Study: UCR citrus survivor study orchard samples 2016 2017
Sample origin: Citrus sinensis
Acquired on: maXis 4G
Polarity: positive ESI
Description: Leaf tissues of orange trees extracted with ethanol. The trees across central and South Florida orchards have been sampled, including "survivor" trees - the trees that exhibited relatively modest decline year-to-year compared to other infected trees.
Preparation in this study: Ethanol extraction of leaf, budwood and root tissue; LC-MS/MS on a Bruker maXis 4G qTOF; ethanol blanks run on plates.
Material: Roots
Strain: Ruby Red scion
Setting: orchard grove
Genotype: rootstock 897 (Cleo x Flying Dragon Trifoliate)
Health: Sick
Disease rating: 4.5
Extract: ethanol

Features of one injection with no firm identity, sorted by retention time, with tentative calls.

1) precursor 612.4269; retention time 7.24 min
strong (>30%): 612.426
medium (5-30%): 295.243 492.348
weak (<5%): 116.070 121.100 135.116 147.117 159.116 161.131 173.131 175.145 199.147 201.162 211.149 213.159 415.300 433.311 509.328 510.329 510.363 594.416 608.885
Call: Best ion formula, uncertain: C37H58NO6+. This scan alone may not settle the call.
Peaks:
- 116.070: C5H10NO2+
- 121.100: C9H13+
- 135.116: C10H15+
- 147.117: C11H15+
- 159.116: C12H15+
- 161.131: C12H17+
- 173.131: C13H17+
- 199.147: C15H19+
- 201.162: C15H21+
- 211.149: C16H19+
- 295.243: C22H31+
- 415.300: C23H43O6+
- 433.311: C30H41O2+
- 492.348: C32H46NO3+
- 594.416: C37H56NO5+
- 612.426: C37H58NO6+ precursor

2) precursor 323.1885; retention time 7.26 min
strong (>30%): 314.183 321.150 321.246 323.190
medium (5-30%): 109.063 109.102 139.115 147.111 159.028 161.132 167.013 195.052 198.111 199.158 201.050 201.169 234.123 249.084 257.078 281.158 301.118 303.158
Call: Fragments with one fitting formula: 161.132 C12H17+, 147.111 C6H15N2O2+, 109.102 C8H13+.

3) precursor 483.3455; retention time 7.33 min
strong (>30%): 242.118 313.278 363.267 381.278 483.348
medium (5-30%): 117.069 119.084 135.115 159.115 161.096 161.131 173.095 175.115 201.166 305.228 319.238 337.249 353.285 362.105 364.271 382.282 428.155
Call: Best ion formula, uncertain: C31H47O4+.
Peaks:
- 117.069: C9H9+
- 119.084: C9H11+
- 135.115: C10H15+
- 159.115: C12H15+
- 161.096: C11H13O+
- 161.131: C12H17+
- 173.095: C12H13O+
- 319.238: C24H31+
- 337.249: C24H33O+
- 353.285: C25H37O+
- 363.267: C26H35O+
- 381.278: C26H37O2+
- 483.348: C31H47O4+ precursor

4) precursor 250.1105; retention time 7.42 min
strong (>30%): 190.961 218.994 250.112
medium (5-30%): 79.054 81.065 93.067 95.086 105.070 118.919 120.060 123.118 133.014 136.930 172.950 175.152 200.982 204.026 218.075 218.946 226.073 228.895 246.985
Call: Fragments with one fitting formula: 123.118 C9H15+, 105.070 C8H9+, 95.086 C7H11+, 79.054 C6H7+.

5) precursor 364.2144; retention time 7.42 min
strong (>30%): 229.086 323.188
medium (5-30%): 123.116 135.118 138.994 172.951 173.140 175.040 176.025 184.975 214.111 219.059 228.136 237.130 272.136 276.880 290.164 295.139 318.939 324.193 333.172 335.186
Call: Neutral losses: CH5N to 333.172. Fragments with one fitting formula: 123.116 C9H15+.

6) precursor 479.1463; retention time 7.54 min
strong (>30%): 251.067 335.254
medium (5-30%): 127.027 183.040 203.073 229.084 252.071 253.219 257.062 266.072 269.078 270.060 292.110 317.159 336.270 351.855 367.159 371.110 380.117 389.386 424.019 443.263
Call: The ion is C28H24NaO6+. This scan alone may not settle the call.
Peaks:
- 183.040: C10H8NaO2+

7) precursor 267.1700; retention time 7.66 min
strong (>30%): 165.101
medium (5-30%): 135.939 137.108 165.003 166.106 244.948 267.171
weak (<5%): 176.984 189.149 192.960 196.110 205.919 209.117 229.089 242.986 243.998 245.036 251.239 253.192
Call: Formula candidates: C14H23N2O3+ (score 0.14, explains 32%).

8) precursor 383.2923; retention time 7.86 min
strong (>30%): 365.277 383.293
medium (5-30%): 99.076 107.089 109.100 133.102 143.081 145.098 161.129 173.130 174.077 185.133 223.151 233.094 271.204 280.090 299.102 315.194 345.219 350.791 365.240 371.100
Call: Best ion formula, uncertain: C26H39O2+. This scan alone may not settle the call. Some main peaks are unassigned, so the spectrum may be mixed.

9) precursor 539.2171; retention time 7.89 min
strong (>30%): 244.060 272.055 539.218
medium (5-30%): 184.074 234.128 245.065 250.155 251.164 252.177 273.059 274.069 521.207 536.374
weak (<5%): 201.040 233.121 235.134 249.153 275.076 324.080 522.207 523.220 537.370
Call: Formula candidates: C24H35N4O8S+ (score 0.14, explains 91%). Neutral losses: H2O to 521.207.

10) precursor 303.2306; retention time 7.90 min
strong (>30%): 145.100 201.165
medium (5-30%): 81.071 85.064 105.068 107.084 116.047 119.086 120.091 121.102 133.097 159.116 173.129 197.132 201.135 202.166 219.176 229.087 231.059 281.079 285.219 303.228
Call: The ion is C20H31O2+.

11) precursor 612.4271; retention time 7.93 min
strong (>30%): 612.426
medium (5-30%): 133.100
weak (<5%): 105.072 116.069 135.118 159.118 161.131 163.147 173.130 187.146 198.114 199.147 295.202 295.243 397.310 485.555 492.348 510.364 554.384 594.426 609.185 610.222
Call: Best ion formula, uncertain: C37H58NO6+. This scan alone may not settle the call.
Peaks:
- 116.069: C5H10NO2+
- 133.100: C10H13+
- 161.131: C12H17+
- 163.147: C12H19+
- 173.130: C13H17+
- 187.146: C14H19+
- 199.147: C15H19+
- 295.202: C21H27O+
- 397.310: C27H41O2+
- 492.348: C32H46NO3+
- 554.384: C34H52NO5+
- 612.426: C37H58NO6+ precursor

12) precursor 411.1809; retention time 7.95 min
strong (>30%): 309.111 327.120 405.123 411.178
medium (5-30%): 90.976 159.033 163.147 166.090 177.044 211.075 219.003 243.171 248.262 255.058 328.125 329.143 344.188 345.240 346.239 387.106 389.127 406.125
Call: Best ion formula, uncertain: C24H27O6+. Some main peaks are unassigned, so the spectrum may be mixed.

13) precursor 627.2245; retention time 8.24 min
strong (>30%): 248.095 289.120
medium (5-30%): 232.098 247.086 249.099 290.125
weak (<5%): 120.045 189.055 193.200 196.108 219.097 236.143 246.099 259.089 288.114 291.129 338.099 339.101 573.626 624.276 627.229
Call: Formula candidates: C24H39N2O17+ (score 0.13, explains 93%).

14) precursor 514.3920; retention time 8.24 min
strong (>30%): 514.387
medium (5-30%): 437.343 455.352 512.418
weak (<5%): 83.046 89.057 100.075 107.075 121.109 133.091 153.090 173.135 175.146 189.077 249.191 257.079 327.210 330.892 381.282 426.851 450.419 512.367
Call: Best ion formula, uncertain: C32H52NO4+. This scan alone may not settle the call.

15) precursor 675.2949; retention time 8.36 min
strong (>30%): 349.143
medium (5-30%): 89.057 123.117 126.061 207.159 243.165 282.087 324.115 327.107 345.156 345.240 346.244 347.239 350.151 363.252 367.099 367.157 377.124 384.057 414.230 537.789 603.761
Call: Best ion formula, uncertain: C40H44NaO8+. This scan alone may not settle the call.
Peaks:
- 123.117: C9H15+
- 207.159: C10H23O4+
- 327.107: C15H19O8+
- 377.124: C19H21O8+

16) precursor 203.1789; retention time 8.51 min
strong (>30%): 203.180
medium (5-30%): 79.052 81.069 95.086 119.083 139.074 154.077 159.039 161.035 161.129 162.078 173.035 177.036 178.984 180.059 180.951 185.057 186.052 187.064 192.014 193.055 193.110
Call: Best ion formula, uncertain: C15H23+. Some main peaks are unassigned, so the spectrum may be mixed.

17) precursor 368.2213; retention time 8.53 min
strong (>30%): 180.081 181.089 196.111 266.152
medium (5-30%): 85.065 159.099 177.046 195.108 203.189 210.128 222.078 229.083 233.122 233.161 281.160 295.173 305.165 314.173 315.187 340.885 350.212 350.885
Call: Best ion formula, uncertain: C23H30NO3+.

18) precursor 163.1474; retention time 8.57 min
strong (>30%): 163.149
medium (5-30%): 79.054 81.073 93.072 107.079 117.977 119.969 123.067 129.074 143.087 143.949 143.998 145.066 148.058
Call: Best ion formula, uncertain: C12H19+. This scan alone may not settle the call.

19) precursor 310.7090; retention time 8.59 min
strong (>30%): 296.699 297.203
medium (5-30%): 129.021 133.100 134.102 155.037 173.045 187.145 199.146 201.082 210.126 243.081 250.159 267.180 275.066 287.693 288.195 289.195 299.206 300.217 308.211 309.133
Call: No confident match or formula.

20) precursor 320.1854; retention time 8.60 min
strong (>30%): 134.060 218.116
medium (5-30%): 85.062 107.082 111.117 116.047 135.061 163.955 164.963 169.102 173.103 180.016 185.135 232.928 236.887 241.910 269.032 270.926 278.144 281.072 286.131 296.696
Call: Best ion formula, uncertain: C18H26NO4+. Some main peaks are unassigned, so the spectrum may be mixed.

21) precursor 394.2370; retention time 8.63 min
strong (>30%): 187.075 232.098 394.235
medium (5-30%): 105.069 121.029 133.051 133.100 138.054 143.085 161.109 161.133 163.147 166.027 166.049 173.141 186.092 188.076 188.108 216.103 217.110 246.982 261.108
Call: Formula candidates: C17H36N3O5S+ (score 0.08, explains 86%). Fragments with one fitting formula: 161.133 C12H17+, 143.085 C11H11+, 133.100 C10H13+, 105.069 C8H9+.

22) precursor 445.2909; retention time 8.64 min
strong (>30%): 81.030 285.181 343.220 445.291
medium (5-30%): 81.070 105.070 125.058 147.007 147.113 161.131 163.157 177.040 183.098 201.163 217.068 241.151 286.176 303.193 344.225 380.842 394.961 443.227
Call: Best ion formula, uncertain: C27H41O5+. This scan alone may not settle the call. Some main peaks are unassigned, so the spectrum may be mixed.
